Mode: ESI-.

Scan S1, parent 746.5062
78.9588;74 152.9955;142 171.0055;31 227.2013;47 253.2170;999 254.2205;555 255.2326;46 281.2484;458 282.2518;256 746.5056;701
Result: Ion formula probably C40H74O10P-. Elutes at 666 s. Collision energy 35.

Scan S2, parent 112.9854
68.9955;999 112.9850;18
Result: Likely Trifluoroacetic acid, O=C(O)C(F)(F)F (C2HF3O2, [M-H]-). Class: Carboxylic acids and derivatives. A better scan would help confirm this. Elutes at 667 s. Collision energy 35.
Structure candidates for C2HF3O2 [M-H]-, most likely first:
  Trifluoroacetic acid, O=C(O)C(F)(F)F, p=0.77
  none of these, p=0.23
Peak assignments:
  112.9850 C2F3O2- (precursor)
  68.9955 CF3- (CO2 lost)

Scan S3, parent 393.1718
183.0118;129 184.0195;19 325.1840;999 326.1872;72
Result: Tentatively 4-dodecan-6-ylbenzenesulfonic acid, CCCCCCC(CCCCC)c1ccc(S(=O)(=O)O)cc1 or a related isomer (C18H30O3S, [M-H+HCOONa]-). Class: Benzene and substituted derivatives. Another ion of the same compound would help confirm this. Elutes at 667 s. Collision energy 35.
Peak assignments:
  325.1840 C18H29O3S- (CHNaO2 lost)
  183.0118 C8H7O3S-

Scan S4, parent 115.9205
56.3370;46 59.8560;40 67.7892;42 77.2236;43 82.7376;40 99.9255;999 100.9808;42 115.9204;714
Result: Likely inorganic or metal-containing ion. A better scan would help confirm this. Elutes at 669 s. Collision energy 35.

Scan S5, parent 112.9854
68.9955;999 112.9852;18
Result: Likely Trifluoroacetic acid, O=C(O)C(F)(F)F (C2HF3O2, [M-H]-). Class: Carboxylic acids and derivatives. A better scan would help confirm this. Elutes at 672 s. Collision energy 35.
Structure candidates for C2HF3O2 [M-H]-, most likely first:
  Trifluoroacetic acid, O=C(O)C(F)(F)F, p=0.77
  none of these, p=0.23
Peak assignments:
  112.9852 C2F3O2- (precursor)
  68.9955 CF3- (CO2 lost)

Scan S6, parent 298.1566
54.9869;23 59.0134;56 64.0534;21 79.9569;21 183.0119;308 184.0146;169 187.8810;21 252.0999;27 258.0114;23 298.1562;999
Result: C16H25O3S-; most likely C16H26O3S as [M-H]-. No structure assigned. Class: Benzene and substituted derivatives. What was isolated is the M+1 isotope of that ion. Elutes at 673 s. Collision energy 35.

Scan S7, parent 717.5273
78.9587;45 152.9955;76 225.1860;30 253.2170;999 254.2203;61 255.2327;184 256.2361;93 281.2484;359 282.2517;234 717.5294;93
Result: A weak lead: PE 34:1, C39H76NO8P, [M-H]-. What was isolated is the M+1 isotope of that ion. The spectrum may be mixed. Elutes at 674 s. Collision energy 35.

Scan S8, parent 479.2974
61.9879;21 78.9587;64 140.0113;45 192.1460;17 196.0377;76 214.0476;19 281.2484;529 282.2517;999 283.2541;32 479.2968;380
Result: Ion formula C23H45NO7P-; adduct and structure open. What was isolated is the M+1 isotope of that ion. Elutes at 675 s. Collision energy 35.

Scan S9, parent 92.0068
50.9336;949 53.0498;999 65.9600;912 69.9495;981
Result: Likely inorganic or metal-containing ion. Elutes at 675 s. Collision energy 35.

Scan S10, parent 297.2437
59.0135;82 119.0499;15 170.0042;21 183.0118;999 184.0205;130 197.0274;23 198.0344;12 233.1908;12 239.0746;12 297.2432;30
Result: C18H33O3-; most likely C18H34O3 as [M-H]-. No structure assigned. The spectrum may be mixed. Elutes at 676 s. Collision energy 35.

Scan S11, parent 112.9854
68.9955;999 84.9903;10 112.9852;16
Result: Likely Trifluoroacetic acid, O=C(O)C(F)(F)F (C2HF3O2, [M-H]-). Class: Carboxylic acids and derivatives. Elutes at 677 s. Collision energy 35.
Structure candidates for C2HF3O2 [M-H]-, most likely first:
  Trifluoroacetic acid, O=C(O)C(F)(F)F, p=0.81
  none of these, p=0.19
Peak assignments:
  112.9852 C2F3O2- (precursor)
  68.9955 CF3- (CO2 lost)

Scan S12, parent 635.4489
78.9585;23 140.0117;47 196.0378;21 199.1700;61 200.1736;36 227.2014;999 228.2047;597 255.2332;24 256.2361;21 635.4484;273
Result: A weak lead: PE 28:0, C33H66NO8P, [M-H]-. What was isolated is the M+1 isotope of that ion. Elutes at 680 s. Collision energy 35.

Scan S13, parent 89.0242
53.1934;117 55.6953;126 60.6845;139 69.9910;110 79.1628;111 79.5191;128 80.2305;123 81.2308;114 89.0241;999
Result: Ion formula probably C3H5O3-. Possibly formed in the source. Elutes at 682 s. Collision energy 35.

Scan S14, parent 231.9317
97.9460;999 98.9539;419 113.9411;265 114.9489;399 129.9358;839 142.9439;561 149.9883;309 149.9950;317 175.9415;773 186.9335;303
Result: Likely inorganic or metal-containing ion. Elutes at 682 s. Collision energy 35.

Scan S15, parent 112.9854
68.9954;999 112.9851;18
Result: Likely Trifluoroacetic acid, O=C(O)C(F)(F)F (C2HF3O2, [M-H]-). Class: Carboxylic acids and derivatives. A better scan would help confirm this. Elutes at 683 s. Collision energy 35.
Structure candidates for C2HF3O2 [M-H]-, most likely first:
  Trifluoroacetic acid, O=C(O)C(F)(F)F, p=0.77
  none of these, p=0.23
Peak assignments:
  112.9851 C2F3O2- (precursor)
  68.9954 CF3- (CO2 lost)

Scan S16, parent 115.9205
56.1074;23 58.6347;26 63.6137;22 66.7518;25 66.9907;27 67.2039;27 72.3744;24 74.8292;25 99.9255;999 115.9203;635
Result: Likely inorganic or metal-containing ion. A better scan would help confirm this. Elutes at 684 s. Collision energy 35.

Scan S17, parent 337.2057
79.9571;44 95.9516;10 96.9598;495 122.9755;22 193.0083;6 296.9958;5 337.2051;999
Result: [M-H]- of C16H34O5S; probably 2-tetradecoxyethyl hydrogen sulfate, CCCCCCCCCCCCCCOCCOS(=O)(=O)O or a near isomer. Class: Organic sulfuric acids and derivatives. Elutes at 686 s. Collision energy 35.
Structure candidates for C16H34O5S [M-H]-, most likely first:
  2-tetradecoxyethyl hydrogen sulfate, CCCCCCCCCCCCCCOCCOS(=O)(=O)O, p=0.79
  none of these, p=0.21
Peak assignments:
  337.2051 C16H33O5S- (precursor)
  122.9755 C2H3O4S-
  96.9598 HO4S-

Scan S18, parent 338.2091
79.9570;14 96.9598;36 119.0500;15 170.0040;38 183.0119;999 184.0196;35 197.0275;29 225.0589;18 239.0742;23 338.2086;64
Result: Ion formula C16H33O5S-; adduct and structure open. What was isolated is the M+1 isotope of that ion. Elutes at 687 s. Collision energy 35.

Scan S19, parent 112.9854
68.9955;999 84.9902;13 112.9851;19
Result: Likely Trifluoroacetic acid, O=C(O)C(F)(F)F (C2HF3O2, [M-H]-). Class: Carboxylic acids and derivatives. Elutes at 688 s. Collision energy 35.
Structure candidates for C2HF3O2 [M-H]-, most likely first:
  Trifluoroacetic acid, O=C(O)C(F)(F)F, p=0.81
  none of these, p=0.19
Peak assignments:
  112.9851 C2F3O2- (precursor)
  68.9955 CF3- (CO2 lost)

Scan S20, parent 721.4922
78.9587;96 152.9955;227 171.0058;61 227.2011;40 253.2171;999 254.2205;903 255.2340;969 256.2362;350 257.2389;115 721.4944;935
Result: Ion formula probably C38H72O10P-. What was isolated is the M+2 isotope of that ion. Elutes at 689 s. Collision energy 35.

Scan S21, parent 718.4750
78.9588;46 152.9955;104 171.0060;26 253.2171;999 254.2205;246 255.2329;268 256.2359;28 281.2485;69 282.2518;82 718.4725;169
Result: Ion formula C38H70O10P-; adduct and structure open. Class: Glycerophospholipids. What was isolated is the M+1 isotope of that ion. Elutes at 689 s. Collision energy 35.

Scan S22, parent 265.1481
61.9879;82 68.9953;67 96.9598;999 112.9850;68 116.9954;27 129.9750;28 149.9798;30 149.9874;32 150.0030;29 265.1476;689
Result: [M-H]- of C12H26O4S; probably Dodecyl sulfate, CCCCCCCCCCCCOS(=O)(=O)O or a near isomer. Class: Organic sulfuric acids and derivatives. Elutes at 689 s. Collision energy 35.
Structure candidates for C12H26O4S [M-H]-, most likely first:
  Dodecyl sulfate, CCCCCCCCCCCCOS(=O)(=O)O, p=0.43
  none of these, p=0.57
Peak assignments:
  265.1476 C12H25O4S- (precursor)
  96.9598 HO4S-

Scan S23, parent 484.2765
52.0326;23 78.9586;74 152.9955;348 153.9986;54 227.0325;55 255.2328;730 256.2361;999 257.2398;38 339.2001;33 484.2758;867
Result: Ion formula C22H44O9P-; adduct and structure open. What was isolated is the M+1 isotope of that ion. Elutes at 690 s. Collision energy 35.

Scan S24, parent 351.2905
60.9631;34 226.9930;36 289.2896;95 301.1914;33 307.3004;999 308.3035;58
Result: C22H39O3-; most likely C22H40O3 as [M-H]-. No structure assigned. Elutes at 691 s. Collision energy 35.
Peak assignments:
  307.3004 C21H39O- (CO2 lost)
  289.2896 C21H37- (CH2O3 lost)

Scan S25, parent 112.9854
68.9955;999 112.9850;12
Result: Likely Trifluoroacetic acid, O=C(O)C(F)(F)F (C2HF3O2, [M-H]-). Class: Carboxylic acids and derivatives. A better scan would help confirm this. Elutes at 693 s. Collision energy 35.
Structure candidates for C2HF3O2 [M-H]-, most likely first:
  Trifluoroacetic acid, O=C(O)C(F)(F)F, p=0.77
  none of these, p=0.23
Peak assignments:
  112.9850 C2F3O2- (precursor)
  68.9955 CF3- (CO2 lost)

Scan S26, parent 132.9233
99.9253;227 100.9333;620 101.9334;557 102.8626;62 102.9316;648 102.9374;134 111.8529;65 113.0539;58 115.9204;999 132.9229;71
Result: Likely inorganic or metal-containing ion. Elutes at 695 s. Collision energy 35.

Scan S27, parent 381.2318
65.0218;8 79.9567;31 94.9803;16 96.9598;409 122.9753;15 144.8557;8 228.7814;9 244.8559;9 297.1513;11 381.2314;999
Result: Tentatively 2-(2-tetradecoxyethoxy)ethyl hydrogen sulfate, CCCCCCCCCCCCCCOCCOCCOS(=O)(=O)O or a related isomer (C18H38O6S, [M-H]-). Class: Organic sulfuric acids and derivatives. Elutes at 696 s. Collision energy 35.
Structure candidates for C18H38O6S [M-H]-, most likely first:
  2-(2-tetradecoxyethoxy)ethyl hydrogen sulfate, CCCCCCCCCCCCCCOCCOCCOS(=O)(=O)O, p=0.59
  none of these, p=0.41
Peak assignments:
  381.2314 C18H37O6S- (precursor)
  96.9598 HO4S-

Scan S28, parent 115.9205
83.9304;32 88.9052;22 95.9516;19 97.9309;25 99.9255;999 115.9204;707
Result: Likely inorganic or metal-containing ion. A better scan would help confirm this. Elutes at 697 s. Collision energy 35.

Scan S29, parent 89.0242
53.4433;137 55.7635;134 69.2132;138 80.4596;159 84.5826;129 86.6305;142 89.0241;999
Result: Ion formula probably C3H5O3-. Possibly formed in the source. Elutes at 698 s. Collision energy 35.

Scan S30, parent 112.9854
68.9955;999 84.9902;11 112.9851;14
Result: Likely Trifluoroacetic acid, O=C(O)C(F)(F)F (C2HF3O2, [M-H]-). Class: Carboxylic acids and derivatives. Elutes at 699 s. Collision energy 35.
Structure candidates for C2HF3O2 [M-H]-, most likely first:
  Trifluoroacetic acid, O=C(O)C(F)(F)F, p=0.81
  none of these, p=0.19
Peak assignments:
  112.9851 C2F3O2- (precursor)
  68.9955 CF3- (CO2 lost)

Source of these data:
Organism or sample type: Vibrio cholerae
Mass spectrometer: Thermo Fusion Orbitrap
Method: rp neg
Strain: N16961 background
Material: bacterial cells
Run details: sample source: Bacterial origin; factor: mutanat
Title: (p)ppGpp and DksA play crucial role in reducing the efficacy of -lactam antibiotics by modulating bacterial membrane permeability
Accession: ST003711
